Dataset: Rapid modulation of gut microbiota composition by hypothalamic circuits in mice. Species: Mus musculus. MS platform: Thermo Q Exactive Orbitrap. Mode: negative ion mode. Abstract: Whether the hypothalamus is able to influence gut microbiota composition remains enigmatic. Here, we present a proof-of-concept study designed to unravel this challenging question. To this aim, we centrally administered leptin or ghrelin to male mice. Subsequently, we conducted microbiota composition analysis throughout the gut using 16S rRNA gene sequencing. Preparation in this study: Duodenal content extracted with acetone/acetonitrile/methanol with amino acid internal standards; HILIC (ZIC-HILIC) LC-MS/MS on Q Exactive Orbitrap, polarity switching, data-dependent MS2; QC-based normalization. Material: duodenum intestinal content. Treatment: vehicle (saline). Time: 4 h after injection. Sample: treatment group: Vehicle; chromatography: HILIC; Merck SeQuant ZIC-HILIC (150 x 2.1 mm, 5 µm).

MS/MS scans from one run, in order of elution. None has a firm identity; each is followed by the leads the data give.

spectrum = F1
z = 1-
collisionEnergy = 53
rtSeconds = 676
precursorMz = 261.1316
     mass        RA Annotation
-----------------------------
   88.041       100 C3H6NO2-
   89.044        49
   91.989         9
  208.851         9
  251.077        10
Assignment: Best ion formula, uncertain: C8H17N6O4-. This scan alone may not settle the call. (p = 0.80).
Ranked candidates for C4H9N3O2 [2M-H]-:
  Creatine, CN(CC(=O)O)C(=N)N (0.30)
  none of these (0.70)

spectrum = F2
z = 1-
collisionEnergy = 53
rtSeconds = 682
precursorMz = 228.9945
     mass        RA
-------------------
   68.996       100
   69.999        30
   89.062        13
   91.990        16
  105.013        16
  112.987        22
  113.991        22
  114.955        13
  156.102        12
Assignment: The ion is C4H3F6O4-. This scan alone may not settle the call. Much of the strong signal is not assigned to this ion.

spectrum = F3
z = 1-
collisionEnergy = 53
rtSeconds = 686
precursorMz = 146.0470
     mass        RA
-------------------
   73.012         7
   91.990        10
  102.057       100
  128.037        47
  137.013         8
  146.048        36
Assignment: Mass differences fit H2O to 128.037, CO2 to 102.057. No confident formula. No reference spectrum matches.

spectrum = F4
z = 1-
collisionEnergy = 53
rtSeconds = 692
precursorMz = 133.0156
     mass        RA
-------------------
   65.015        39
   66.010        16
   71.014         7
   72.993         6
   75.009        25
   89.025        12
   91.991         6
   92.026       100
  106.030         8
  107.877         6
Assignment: Best ion formula, uncertain: C5HN4O-. Much of the strong signal is not assigned to this ion.

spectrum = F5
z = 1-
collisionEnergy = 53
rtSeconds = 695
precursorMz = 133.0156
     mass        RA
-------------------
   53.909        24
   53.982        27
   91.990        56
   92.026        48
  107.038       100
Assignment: Best ion formula, uncertain: C5HN4O-. This scan alone may not settle the call. Much of the strong signal is not assigned to this ion.

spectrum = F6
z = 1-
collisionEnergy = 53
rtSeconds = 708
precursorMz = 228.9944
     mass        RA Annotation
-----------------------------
   68.996       100    CF3-
   69.999        50
   87.103        13
   87.922        12
   91.991        18
Assignment: The ion is C4H3F6O4-. This scan alone may not settle the call. (p = 0.97)

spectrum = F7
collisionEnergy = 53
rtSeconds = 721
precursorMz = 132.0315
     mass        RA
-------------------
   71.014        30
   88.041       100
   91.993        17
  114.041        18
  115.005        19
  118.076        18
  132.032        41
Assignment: Mass differences fit NH3 to 115.005, CO2 to 88.041. Fragments with one fitting formula: 71.014 C3H3O2-. No confident formula. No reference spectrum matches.

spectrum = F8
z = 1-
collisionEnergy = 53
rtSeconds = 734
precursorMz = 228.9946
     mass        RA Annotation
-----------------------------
   67.903        17
   68.996       100    CF3-
   69.999        34
   89.052        16
Assignment: Best ion formula, uncertain: C4H3F6O4-. This scan alone may not settle the call. (p = 0.83)

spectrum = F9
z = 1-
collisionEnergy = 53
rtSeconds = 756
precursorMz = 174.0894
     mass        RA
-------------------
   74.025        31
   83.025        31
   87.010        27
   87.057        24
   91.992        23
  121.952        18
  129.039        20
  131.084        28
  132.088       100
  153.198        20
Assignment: Mass differences fit HNCO to 131.084, C3H9NO2 to 83.025. Fragments with one fitting formula: 87.057 C3H7N2O-, 83.025 C3H3N2O-, 74.025 C2H4NO2-. No confident formula. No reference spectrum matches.

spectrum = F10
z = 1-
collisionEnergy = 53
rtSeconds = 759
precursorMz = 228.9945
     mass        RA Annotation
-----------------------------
   68.996       100    CF3-
   69.999        35
   91.991        15
  112.987        21
  113.990        12
Assignment: Best ion formula, uncertain: C4H3F6O4-. This scan alone may not settle the call. (p = 0.83)

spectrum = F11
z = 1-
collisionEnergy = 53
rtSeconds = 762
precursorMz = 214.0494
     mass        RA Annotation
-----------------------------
   78.959       100 O3P- metaphosphate
Assignment: Likely glycerol-3-phosphoethanolamine, NCCOP(=O)(O)OCC(O)CO (C5H14NO6P, [M-H]-). (p = 0.76).
Ranked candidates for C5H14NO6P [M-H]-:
  glycerol-3-phosphoethanolamine, NCCOP(=O)(O)OCC(O)CO (0.76)
  NCCOP(=O)(O)OC(CO)CO (in silico) (0.03)
  none of these (0.21)

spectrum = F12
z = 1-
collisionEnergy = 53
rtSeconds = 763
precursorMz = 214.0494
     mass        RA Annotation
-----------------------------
   78.959       100    O3P-
   80.964        98
   82.988         5
  142.017         8
Assignment: Best ion formula, uncertain: C5H13NO6P-. (p = 0.59)

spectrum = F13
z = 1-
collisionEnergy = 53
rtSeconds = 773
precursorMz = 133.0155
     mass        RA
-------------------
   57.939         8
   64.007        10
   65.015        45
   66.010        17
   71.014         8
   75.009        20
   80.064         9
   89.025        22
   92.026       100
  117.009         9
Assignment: Best ion formula, uncertain: C5HN4O-. Much of the strong signal is not assigned to this ion.

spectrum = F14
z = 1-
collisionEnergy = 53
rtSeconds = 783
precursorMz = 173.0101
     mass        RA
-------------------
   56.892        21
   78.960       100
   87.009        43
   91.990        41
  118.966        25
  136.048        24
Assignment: Mass differences fit C3H2O3 to 87.009. Fragments with one fitting formula: 87.009 C3H3O3-. No confident formula. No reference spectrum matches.

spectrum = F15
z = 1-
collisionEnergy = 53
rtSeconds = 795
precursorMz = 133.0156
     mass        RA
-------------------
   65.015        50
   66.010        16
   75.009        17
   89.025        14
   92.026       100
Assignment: Best ion formula, uncertain: C5HN4O-. Much of the strong signal is not assigned to this ion.
